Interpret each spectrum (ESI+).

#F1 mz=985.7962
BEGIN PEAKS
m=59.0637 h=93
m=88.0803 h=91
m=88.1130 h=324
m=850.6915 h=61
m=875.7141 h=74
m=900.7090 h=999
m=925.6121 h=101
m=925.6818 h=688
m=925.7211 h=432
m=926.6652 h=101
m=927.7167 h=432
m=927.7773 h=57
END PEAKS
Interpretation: Best ion formula, uncertain: C63H105N2O6+. Another ion of the same compound would help confirm this. Retention 9.9 min.
Assigned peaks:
88.1130 C5H14N+
850.6915 C54H92NO6+
875.7141 C57H95O6+
900.7090 C58H94NO6+ (loss of C5H11N)
925.7211 C60H95NO6+•
927.7167 C59H95N2O6+ (loss of C4H10)
927.7773 C62H103O5+ (loss of CH2N2O)

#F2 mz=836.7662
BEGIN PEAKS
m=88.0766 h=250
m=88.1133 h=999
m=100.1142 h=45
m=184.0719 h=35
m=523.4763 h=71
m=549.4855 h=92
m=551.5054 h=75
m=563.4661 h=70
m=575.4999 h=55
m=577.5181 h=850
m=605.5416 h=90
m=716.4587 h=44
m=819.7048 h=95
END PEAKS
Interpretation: Best ion formula, uncertain: C52H102NO6+. Likely class: Glycerolipids. This scan alone may not settle the call. Retention 9.8 min.
Assigned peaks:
549.4855 C35H65O4+
551.5054 C35H67O4+
577.5181 C37H69O4+

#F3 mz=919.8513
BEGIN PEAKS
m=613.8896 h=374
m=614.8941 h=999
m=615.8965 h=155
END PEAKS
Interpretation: Best ion formula, uncertain: C58H112NO6+. What was isolated is the M+1 isotope of that ion. Retention 10.4 min.

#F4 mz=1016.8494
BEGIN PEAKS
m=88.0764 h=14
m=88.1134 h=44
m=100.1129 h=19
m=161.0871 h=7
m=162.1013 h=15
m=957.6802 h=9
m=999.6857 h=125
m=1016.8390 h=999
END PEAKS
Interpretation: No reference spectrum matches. Formula: undetermined. Small ions: 100.1129 C6H14N+, 88.0764 C4H10NO+. Retention 10.1 min.

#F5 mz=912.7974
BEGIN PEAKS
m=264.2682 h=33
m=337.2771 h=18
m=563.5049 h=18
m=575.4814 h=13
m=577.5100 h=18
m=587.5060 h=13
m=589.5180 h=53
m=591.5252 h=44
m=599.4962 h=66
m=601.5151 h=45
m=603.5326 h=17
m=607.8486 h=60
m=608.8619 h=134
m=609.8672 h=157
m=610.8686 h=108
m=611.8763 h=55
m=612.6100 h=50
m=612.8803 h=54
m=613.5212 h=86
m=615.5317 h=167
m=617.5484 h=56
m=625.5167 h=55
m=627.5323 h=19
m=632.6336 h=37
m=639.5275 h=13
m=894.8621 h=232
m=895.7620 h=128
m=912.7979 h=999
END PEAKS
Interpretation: Best ion formula, uncertain: C58H106NO6+. Retention 10.4 min.

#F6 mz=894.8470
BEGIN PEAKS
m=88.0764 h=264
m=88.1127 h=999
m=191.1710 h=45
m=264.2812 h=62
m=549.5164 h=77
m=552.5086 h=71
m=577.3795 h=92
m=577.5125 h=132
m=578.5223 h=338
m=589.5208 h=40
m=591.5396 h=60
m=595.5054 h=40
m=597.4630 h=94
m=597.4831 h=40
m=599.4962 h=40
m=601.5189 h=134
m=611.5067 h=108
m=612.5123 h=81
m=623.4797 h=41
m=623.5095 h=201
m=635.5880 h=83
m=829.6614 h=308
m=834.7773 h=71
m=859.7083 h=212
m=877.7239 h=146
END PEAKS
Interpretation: Best ion formula, uncertain: C56H112NO6+. Retention 10.5 min.

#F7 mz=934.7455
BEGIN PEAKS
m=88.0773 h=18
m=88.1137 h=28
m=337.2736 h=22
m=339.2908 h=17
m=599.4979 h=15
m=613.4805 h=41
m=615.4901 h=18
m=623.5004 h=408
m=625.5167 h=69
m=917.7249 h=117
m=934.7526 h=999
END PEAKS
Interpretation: Best ion formula, uncertain: C59H100NO7+. Retention 9.5 min.

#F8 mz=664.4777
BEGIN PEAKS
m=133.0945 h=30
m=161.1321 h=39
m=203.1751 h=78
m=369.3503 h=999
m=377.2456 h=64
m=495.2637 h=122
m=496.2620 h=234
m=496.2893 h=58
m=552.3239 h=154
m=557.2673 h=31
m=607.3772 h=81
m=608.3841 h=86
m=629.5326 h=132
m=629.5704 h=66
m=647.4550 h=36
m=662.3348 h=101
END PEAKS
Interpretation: Best ion formula, uncertain: C38H66NO8+. Retention 10.7 min.
Candidates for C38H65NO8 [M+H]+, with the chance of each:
0.10 CC(C)CCCC(C)C1CCC2C3CC=C4CC(OC(=O)NCCCOC5OC(C)(CO)C(O)C(O)C5O)CCC4(C)C3CCC12C
0.90 none of these
Assigned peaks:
369.3503 C27H45+
496.2893 C26H42NO8+

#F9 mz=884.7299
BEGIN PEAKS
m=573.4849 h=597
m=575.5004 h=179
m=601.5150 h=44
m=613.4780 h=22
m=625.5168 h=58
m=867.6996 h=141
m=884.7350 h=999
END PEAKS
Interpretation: The ion is C55H98NO7+. Retention 9.5 min.

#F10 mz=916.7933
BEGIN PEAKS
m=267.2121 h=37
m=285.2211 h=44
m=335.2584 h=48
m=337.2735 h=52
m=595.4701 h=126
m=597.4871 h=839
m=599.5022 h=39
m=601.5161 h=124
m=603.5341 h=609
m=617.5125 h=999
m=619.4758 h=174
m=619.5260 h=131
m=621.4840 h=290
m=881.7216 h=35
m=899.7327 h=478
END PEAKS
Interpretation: C57H106NO7+; most likely C57H102O7 as [M+NH4]+. No structure assigned. Retention 9.5 min.

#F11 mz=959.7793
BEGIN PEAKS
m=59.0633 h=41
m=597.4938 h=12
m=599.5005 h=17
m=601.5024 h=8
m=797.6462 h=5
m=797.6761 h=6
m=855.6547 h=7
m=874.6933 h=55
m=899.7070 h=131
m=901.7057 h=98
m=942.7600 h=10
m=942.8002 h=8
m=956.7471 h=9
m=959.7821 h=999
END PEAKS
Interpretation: The ion is C61H103N2O6+. Another ion of the same compound would help confirm this. Retention 9.8 min.

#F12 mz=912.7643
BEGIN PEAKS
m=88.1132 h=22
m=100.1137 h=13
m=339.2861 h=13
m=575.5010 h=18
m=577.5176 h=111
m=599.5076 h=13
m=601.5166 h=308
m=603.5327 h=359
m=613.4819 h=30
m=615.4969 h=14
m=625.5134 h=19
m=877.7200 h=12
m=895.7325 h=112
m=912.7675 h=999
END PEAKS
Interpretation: Best ion formula, uncertain: C57H102NO7+. Retention 9.8 min.
Assigned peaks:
575.5010 C37H67O4+
577.5176 C37H69O4+
601.5166 C39H69O4+
603.5327 C39H71O4+
613.4819 C39H65O5+
912.7675 precursor

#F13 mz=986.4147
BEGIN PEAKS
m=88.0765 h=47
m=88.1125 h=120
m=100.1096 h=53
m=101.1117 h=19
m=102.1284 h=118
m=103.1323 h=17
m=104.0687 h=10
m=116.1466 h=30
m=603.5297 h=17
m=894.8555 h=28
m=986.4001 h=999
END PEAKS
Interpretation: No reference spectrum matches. Formula: undetermined. Small ions: 102.1284 C6H16N+, 88.1125 C5H14N+, 88.0765 C4H10NO+. Retention 10.4 min.

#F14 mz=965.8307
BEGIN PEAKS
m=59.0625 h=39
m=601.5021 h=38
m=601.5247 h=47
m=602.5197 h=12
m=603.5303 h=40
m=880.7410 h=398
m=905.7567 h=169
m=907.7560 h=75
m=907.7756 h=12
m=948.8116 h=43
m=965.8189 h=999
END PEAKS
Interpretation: Best ion formula, uncertain: C61H109N2O6+. Another ion of the same compound would help confirm this. Retention 10.4 min.
Assigned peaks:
603.5303 C34H71N2O6+
880.7410 C56H98NO6+ (loss of C5H11N)
905.7567 C59H101O6+ (loss of C2H8N2)
907.7560 C57H99N2O6+ (loss of C4H10)
965.8189 precursor

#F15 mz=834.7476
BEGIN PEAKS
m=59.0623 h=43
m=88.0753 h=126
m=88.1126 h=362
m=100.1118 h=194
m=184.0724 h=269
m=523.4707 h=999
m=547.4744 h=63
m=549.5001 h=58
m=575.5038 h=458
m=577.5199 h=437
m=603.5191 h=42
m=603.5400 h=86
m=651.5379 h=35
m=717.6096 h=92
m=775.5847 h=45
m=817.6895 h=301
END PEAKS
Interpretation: Best ion formula, uncertain: C52H100NO6+. Retention 9.6 min.
Assigned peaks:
184.0724 C9H12O4+•
523.4707 C33H63O4+
547.4744 C35H63O4+
575.5038 C37H67O4+
577.5199 C37H69O4+

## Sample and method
Species: Homo sapiens
Material: plasma
Treatment: peak exercise
Method: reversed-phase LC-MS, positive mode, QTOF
Clinical group: scleroderma with PAH
Data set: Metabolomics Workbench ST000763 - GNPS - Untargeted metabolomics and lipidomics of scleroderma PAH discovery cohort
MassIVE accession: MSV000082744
